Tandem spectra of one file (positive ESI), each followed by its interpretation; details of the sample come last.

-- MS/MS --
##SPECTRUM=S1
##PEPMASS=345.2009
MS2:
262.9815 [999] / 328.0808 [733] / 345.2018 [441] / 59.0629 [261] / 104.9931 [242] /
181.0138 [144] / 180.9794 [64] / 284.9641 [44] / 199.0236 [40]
Tentative composition C16H29N2O6+. This ion alone may not settle the call. Some main peaks are unassigned, so the spectrum may be mixed. Retention 822 s.

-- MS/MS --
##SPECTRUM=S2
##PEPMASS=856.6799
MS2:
798.6361 [999] C46H89NO7P+ (C3H6O lost) / 184.0730 [141] C5H15NO4P+
Tentative composition C49H95NO8P+. (p = 0.68). Retention 454 s.

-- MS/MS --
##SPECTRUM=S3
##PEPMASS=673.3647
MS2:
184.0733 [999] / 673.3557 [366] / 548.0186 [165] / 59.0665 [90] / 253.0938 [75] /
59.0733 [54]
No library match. Tentative formulas, best first: C41H50N2NaO5+ (68% of fragment height). Retention 314 s.

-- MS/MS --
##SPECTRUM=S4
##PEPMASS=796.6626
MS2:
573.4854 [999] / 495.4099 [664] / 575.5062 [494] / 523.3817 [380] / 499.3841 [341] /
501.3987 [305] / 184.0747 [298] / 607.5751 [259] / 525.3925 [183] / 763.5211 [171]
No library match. Formula: undetermined. Retention 553 s.

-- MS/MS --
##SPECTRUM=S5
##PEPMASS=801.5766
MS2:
743.5788 [999] / 184.0740 [154] C9H12O4+• / 742.5742 [72]
Tentative composition C48H82O7P+. This ion alone may not settle the call. (p = 0.68). Retention 400 s.

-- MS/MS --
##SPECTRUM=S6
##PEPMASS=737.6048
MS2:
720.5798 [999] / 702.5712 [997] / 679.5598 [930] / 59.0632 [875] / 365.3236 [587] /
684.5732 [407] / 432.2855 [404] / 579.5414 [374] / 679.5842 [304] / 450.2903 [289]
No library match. Formula: undetermined. Mass differences fit NH3 to 720.5798, H2O + NH3 to 702.5712. Retention 551 s.

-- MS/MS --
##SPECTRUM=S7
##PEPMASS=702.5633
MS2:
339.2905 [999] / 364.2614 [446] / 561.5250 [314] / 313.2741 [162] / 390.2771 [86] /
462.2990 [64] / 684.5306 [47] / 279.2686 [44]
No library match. Tentative formulas, best first: C43H76NO6+ (98% of fragment height). Retention 432 s.

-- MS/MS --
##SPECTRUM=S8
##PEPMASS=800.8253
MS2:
800.8206 [999] C54H106NO2+ precursor / 783.7928 [931] C54H103O2+ (NH3 lost) / 503.5540 [452] C36H71+ / 520.5790 [61] / 671.6669 [43] /
184.0740 [42] / 599.6471 [40] C43H83+ / 279.2318 [40] C18H31O2+ / 217.0181 [37] / 412.0508 [37]
Tentative composition C54H106NO2+. (p = 0.59). Retention 730 s.

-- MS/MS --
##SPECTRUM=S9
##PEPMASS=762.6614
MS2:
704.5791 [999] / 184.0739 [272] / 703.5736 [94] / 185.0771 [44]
Tentative composition C43H90N2O6P+. The selected precursor is its M+1 isotope peak. Retention 357 s.

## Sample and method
Organism: Homo sapiens
This injection: method: positive mode QTOF; clinical group: bipolar disorder (type I); material: fasted plasma
Project: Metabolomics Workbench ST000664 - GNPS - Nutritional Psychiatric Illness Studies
